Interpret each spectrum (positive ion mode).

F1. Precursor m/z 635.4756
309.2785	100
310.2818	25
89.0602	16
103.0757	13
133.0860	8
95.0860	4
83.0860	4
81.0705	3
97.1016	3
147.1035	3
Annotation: [M+H]+ of C34H66O10; a weak lead is CCCCCCCCC=CCCCCCCCC(=O)OCCOCCOCCOCCOCCOCCOCCOCCO or something close to it. Class: Fatty Acyls. Retention time: 494 s.
Structure candidates for C34H66O10 [M+H]+, most likely first: 0.65 CCCCCCCCC=CCCCCCCCC(=O)OCCOCCOCCOCCOCCOCCOCCOCCO; 0.35 something else
Peak formulas, by exact mass: 309.2785: C20H37O2+; 103.0757: C5H11O2+

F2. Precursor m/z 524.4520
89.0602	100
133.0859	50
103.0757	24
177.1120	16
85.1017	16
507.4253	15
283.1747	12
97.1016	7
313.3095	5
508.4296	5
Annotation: [M+NH4]+ of C28H58O7; a weak lead is CCCCCCCCCCCCCCCCOCCOCCOCCOCCOCCOCCO or something close to it. Class: Organooxygen compounds. Retention time: 517 s.
Structure candidates for C28H58O7 [M+NH4]+, most likely first: 0.57 CCCCCCCCCCCCCCCCOCCOCCOCCOCCOCCOCCO; 0.43 something else
Peak formulas, by exact mass: 507.4253: C28H59O7+; 283.1747: C12H27O7+; 103.0757: C5H11O2+; 97.1016: C7H13+; 85.1017: C6H13+

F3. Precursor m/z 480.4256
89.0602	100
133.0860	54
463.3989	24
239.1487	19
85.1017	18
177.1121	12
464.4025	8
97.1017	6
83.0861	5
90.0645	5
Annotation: [M+NH4]+ of C26H54O6; a weak lead is 2-[2-[2-[2-(2-hexadecoxyethoxy)ethoxy]ethoxy]ethoxy]ethanol, CCCCCCCCCCCCCCCCOCCOCCOCCOCCOCCO or something close to it. Class: Organooxygen compounds. Retention time: 518 s.
Structure candidates for C26H54O6 [M+NH4]+, most likely first: 0.68 2-[2-[2-[2-(2-hexadecoxyethoxy)ethoxy]ethoxy]ethoxy]ethanol, CCCCCCCCCCCCCCCCOCCOCCOCCOCCOCCO; 0.32 something else
Peak formulas, by exact mass: 463.3989: C26H55O6+; 239.1487: C10H23O6+; 97.1017: C7H13+; 85.1017: C6H13+; 83.0861: C6H11+

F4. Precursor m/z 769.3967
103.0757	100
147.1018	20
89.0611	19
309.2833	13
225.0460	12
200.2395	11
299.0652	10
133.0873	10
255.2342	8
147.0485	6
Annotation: Low-mass fragments fit 89.0611 C4H9O2+. Retention time: 645 s.

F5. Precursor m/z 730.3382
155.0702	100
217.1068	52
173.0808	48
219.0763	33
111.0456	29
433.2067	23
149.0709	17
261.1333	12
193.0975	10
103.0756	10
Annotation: Low-mass fragments fit 111.0456 C6H7O2+. Retention time: 320 s.

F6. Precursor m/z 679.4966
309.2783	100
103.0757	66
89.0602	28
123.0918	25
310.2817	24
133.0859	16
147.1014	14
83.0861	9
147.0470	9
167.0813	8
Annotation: C36H71O11+; most likely C36H70O11 as [M+H]+. No structure assigned. Retention time: 497 s.
Structure candidates for C36H70O11 [M+H]+, most likely first: 0.20 CCCCCCCCC=CCCCCCCCC(=O)OCCOCCOCCOCCOCCOCCOCCOCCOCCO; 0.80 something else
Peak formulas, by exact mass: 309.2783: C20H37O2+; 147.1014: C7H15O3+; 133.0859: C6H13O3+; 103.0757: C5H11O2+; 89.0602: C4H9O2+; 83.0861: C6H11+

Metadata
Species: Homo sapiens
Mass spectrometer: Q Exactive
Study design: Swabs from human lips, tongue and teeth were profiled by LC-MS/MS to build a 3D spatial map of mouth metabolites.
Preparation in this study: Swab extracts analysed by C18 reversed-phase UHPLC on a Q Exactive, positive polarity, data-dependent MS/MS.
Method: C18 RP-UHPLC, Q Exactive, positive mode
Material: mouth swab
Dataset: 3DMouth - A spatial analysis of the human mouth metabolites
